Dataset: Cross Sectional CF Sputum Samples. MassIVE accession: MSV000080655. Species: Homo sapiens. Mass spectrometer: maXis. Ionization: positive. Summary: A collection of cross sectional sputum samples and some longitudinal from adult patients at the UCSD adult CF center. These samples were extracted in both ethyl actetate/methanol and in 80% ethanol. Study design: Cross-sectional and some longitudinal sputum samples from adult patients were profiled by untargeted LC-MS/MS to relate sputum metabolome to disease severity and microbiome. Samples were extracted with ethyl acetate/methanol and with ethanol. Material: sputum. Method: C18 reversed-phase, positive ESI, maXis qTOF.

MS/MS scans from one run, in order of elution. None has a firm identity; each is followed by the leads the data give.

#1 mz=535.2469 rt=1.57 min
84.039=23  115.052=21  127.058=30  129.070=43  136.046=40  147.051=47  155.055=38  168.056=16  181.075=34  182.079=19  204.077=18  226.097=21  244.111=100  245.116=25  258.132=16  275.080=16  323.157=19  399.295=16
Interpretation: By mass alone: 129.070 C10H9+. No formula scored well. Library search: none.

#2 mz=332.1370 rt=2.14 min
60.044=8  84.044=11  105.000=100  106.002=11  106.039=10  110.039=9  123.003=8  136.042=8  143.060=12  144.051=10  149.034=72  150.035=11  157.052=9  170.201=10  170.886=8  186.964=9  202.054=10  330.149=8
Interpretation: By mass alone: 143.060 C9H7N2+, 84.044 C4H6NO+, 60.044 C2H6NO+. No formula scored well. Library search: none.

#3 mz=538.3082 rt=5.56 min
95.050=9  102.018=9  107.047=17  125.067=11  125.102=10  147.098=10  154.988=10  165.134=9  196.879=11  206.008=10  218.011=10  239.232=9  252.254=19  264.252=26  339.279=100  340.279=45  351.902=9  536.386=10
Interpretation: By mass alone: 102.018 C3H4NO3+. No formula scored well. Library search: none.

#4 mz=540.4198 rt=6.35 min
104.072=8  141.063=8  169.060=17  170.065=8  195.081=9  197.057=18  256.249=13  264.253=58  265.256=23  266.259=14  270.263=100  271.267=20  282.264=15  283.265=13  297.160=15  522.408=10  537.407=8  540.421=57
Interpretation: Neutral losses: H2O to 522.408. No formula scored well. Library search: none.

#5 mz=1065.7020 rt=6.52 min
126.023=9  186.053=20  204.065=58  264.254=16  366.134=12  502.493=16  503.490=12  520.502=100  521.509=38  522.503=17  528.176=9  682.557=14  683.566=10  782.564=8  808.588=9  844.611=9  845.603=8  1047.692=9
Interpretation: Ion formula probably C54H101N2O18+. Some main peaks are unassigned, so the spectrum may be mixed.

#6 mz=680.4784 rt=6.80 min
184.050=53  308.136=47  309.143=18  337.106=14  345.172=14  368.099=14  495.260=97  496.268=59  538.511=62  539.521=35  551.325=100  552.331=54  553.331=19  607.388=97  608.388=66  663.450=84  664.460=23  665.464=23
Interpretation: Ion formula probably C42H67NO4P+.

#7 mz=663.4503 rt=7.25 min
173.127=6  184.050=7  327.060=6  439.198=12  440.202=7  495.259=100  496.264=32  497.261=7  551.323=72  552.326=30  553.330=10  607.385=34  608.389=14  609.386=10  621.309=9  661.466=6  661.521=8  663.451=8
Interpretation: The ion is C42H64O4P+. A better scan would help confirm this. Some main peaks are unassigned, so the spectrum may be mixed.
